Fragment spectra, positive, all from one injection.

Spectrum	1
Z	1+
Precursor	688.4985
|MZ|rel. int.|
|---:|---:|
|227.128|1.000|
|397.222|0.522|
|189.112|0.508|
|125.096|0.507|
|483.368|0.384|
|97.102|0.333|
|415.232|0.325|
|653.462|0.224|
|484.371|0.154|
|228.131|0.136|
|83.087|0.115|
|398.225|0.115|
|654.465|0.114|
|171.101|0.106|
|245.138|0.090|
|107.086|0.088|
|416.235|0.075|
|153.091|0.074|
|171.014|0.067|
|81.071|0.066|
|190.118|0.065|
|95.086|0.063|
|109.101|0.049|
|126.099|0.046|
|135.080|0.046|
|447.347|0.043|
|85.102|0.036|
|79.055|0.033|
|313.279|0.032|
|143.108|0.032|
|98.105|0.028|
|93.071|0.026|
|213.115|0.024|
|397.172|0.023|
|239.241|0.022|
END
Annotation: Precursor loses H2O + NH3 to 653.462. Peaks explained: 483.368 C28H51O6+, 415.232 C21H35O8+, 227.128 C12H19O4+, 189.112 C9H17O4+, 125.096 C8H13O+, 97.102 C7H13+. Ion formula probably C37H70NO10+. RT = 536 s

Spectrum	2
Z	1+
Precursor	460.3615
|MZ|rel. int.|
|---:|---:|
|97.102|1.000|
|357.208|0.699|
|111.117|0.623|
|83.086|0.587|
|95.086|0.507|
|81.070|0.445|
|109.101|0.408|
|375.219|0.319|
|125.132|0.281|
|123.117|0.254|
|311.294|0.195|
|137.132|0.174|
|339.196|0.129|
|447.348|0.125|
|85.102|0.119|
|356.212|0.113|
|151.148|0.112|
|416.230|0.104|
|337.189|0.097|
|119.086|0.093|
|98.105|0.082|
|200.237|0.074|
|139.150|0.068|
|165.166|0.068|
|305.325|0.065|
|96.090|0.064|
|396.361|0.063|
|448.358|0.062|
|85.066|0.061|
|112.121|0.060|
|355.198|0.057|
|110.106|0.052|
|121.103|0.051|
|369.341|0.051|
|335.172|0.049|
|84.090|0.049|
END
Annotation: Small ions: 111.117 C8H15+, 97.102 C7H13+, 95.086 C7H11+, 83.086 C6H11+, 81.070 C6H9+. No confident formula. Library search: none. RT = 537 s

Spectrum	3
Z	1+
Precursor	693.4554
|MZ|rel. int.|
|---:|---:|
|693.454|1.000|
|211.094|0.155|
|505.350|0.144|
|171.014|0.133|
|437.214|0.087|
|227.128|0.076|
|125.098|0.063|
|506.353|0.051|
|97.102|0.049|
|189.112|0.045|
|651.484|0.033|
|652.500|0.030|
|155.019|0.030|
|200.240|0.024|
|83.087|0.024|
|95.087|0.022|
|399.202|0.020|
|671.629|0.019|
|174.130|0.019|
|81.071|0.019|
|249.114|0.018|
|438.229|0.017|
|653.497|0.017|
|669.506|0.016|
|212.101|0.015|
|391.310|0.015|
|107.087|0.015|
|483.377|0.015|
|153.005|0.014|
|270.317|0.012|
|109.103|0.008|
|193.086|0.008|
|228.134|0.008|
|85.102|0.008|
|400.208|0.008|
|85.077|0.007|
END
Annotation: Ion formula probably C37H66NaO10+. RT = 538 s

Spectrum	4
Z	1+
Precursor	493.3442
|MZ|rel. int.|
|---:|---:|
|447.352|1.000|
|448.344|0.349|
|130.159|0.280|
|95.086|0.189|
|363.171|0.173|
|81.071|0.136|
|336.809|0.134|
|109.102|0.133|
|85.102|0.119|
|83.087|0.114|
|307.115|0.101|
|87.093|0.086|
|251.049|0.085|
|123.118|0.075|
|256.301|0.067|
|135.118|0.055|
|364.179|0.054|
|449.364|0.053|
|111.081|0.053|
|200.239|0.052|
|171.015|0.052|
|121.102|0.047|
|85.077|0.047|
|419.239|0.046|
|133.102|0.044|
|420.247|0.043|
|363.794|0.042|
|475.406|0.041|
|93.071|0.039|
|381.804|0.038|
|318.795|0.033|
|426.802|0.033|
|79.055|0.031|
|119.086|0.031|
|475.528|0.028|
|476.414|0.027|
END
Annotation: Small ions: 130.159 C8H20N+, 95.086 C7H11+. No confident formula. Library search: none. RT = 541 s

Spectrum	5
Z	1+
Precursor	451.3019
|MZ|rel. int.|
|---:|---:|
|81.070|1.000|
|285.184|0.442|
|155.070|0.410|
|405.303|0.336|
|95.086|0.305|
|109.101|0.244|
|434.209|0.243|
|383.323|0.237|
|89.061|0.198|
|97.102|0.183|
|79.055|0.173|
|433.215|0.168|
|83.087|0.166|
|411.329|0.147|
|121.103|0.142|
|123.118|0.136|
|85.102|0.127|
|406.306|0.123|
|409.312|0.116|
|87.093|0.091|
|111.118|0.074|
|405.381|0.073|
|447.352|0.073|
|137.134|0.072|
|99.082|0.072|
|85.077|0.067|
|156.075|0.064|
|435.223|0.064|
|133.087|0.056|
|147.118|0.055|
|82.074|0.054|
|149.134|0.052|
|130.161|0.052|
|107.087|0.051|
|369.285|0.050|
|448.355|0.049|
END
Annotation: Small ions: 155.070 C8H11O3+, 109.101 C8H13+, 95.086 C7H11+, 81.070 C6H9+. No confident formula. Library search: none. RT = 541 s

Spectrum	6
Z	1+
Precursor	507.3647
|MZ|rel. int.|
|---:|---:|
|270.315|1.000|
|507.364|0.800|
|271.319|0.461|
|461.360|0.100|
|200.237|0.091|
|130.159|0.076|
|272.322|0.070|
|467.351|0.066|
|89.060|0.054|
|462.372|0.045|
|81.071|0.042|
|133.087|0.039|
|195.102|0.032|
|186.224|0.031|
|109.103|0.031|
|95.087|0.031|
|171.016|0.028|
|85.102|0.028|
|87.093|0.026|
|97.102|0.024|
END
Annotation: Precursor loses CH2O2 to 461.360. Small ions: 130.159 C8H20N+, 89.060 C4H9O2+. No confident formula. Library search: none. RT = 542 s

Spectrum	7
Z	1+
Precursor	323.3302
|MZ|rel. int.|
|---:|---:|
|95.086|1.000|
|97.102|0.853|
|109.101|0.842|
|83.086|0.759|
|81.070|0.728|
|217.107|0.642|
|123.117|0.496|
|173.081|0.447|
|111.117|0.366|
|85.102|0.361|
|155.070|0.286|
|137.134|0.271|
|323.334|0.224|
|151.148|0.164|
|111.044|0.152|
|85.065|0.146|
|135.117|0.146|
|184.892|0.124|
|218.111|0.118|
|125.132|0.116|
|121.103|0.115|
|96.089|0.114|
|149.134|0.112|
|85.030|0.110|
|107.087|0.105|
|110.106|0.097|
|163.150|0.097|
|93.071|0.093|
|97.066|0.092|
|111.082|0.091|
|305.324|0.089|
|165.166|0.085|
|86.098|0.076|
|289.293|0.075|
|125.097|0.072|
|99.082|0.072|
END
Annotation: Ion formula probably C22H43O+. (p = 0.85). RT = 544 s

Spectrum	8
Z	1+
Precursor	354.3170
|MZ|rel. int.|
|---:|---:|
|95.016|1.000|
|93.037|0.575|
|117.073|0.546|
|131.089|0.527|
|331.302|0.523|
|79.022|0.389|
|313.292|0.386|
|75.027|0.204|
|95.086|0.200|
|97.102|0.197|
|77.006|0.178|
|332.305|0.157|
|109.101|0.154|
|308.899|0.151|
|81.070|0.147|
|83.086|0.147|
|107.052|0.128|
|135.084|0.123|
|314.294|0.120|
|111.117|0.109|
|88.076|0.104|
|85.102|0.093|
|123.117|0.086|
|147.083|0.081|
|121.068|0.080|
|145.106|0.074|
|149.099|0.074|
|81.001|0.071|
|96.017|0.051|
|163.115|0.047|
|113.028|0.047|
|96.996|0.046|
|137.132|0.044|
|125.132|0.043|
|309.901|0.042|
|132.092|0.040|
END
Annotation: Small ions: 109.101 C8H13+, 97.102 C7H13+, 95.086 C7H11+, 83.086 C6H11+, 81.070 C6H9+. No confident formula. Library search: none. RT = 545 s

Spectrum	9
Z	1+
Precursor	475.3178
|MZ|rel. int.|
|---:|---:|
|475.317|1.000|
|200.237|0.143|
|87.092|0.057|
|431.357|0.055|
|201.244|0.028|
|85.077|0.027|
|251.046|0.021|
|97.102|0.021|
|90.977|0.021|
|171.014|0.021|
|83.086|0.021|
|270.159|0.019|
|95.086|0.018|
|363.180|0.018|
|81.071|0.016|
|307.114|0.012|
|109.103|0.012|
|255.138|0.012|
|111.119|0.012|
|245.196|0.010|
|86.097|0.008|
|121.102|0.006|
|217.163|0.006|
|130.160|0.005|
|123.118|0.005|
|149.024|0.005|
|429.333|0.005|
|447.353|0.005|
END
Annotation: Small ions: 97.102 C7H13+, 95.086 C7H11+, 87.092 C4H11N2+, 85.077 C4H9N2+, 83.086 C6H11+. No confident formula. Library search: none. RT = 545 s

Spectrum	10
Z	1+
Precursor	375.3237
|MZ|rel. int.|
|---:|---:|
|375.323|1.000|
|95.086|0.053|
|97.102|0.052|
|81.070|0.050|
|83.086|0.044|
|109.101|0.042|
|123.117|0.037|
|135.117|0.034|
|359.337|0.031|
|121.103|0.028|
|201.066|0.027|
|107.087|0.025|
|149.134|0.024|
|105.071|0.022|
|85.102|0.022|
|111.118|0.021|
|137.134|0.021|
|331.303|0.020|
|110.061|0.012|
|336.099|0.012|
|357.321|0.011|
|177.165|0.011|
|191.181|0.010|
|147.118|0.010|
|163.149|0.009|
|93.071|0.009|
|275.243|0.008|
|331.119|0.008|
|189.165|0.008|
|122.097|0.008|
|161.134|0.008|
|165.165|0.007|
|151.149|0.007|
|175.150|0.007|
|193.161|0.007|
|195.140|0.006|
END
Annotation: Small ions: 109.101 C8H13+, 97.102 C7H13+, 95.086 C7H11+, 83.086 C6H11+, 81.070 C6H9+. No confident formula. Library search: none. RT = 545 s

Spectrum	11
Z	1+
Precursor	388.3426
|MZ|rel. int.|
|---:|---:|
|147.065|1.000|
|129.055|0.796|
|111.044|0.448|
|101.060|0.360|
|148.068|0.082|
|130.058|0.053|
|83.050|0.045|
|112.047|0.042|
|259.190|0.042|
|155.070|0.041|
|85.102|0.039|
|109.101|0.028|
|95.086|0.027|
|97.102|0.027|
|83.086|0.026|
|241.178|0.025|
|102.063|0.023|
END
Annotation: Peaks explained: 147.065 C6H11O4+, 129.055 C6H9O3+, 111.044 C6H7O2+, 101.060 C5H9O2+. Likely Di(2-ethylhexyl) adipate, CCCCC(CC)COC(=O)CCCCC(=O)OCC(CC)CCCC (C22H42O4, [M+NH4]+). Class: Fatty Acyls. (p = 0.90). RT = 546 s.
Candidates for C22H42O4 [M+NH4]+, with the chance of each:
- 90% Di(2-ethylhexyl) adipate, CCCCC(CC)COC(=O)CCCCC(=O)OCC(CC)CCCC
- 10% other

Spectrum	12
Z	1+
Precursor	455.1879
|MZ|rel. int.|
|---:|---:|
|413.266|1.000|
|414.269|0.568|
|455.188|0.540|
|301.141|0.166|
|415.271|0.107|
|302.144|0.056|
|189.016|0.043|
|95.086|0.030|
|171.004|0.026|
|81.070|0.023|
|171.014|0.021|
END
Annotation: Composition C20H32NaO10+; not identified further. Another ion of the same compound would help confirm this. Some main peaks are unassigned, so the spectrum may be mixed. RT = 547 s

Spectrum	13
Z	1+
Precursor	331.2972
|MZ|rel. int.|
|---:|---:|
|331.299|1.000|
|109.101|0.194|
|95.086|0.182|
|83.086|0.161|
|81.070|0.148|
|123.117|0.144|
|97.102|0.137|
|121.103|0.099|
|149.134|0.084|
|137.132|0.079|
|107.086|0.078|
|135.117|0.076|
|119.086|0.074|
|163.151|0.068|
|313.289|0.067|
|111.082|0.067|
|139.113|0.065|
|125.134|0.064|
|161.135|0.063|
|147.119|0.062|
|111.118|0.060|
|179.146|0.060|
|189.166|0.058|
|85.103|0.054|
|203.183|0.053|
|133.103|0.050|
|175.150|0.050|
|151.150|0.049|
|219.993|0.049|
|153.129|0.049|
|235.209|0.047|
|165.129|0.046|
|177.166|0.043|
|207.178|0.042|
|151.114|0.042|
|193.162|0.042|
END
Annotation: Composition C21H40NaO+; not identified further. Another ion of the same compound would help confirm this. RT = 548 s

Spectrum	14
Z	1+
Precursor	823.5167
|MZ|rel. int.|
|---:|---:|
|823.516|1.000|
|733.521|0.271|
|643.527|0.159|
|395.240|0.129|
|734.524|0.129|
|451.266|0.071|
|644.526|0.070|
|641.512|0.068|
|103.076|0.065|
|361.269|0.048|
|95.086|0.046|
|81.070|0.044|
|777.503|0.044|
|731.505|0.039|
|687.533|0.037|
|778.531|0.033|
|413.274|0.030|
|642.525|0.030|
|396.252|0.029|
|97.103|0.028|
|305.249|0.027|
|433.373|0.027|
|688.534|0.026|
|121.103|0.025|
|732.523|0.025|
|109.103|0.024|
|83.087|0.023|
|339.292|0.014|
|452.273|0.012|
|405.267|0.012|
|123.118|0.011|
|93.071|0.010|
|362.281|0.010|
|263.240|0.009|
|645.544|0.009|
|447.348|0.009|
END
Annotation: Small ions: 103.076 C5H11O2+, 95.086 C7H11+, 81.070 C6H9+. No confident formula. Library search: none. RT = 548 s

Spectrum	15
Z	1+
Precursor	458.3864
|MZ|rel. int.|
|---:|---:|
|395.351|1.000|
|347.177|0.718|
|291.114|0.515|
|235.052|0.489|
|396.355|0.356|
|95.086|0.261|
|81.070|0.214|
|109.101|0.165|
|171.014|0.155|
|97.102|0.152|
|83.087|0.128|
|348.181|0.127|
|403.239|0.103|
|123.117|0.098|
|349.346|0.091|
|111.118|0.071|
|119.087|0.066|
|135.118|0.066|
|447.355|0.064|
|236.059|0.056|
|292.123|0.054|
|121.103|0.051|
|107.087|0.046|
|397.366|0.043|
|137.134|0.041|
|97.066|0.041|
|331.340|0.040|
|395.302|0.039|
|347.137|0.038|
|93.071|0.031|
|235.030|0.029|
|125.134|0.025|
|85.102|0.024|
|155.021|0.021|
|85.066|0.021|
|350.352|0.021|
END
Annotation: Small ions: 109.101 C8H13+, 97.102 C7H13+, 95.086 C7H11+, 81.070 C6H9+. No confident formula. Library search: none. RT = 550 s

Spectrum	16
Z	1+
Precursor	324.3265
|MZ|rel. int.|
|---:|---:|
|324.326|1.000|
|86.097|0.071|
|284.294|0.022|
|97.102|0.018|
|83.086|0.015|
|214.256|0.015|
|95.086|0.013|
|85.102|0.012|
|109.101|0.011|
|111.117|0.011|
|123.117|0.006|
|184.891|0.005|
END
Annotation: Small ions: 109.101 C8H13+, 97.102 C7H13+, 95.086 C7H11+, 86.097 C5H12N+, 83.086 C6H11+. Ranked ion formulas (unconfirmed): C21H42NO+ 0.78. Top candidate: [M+H]+ of C21H41NO. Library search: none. RT = 551 s

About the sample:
MS platform: Q Exactive
Study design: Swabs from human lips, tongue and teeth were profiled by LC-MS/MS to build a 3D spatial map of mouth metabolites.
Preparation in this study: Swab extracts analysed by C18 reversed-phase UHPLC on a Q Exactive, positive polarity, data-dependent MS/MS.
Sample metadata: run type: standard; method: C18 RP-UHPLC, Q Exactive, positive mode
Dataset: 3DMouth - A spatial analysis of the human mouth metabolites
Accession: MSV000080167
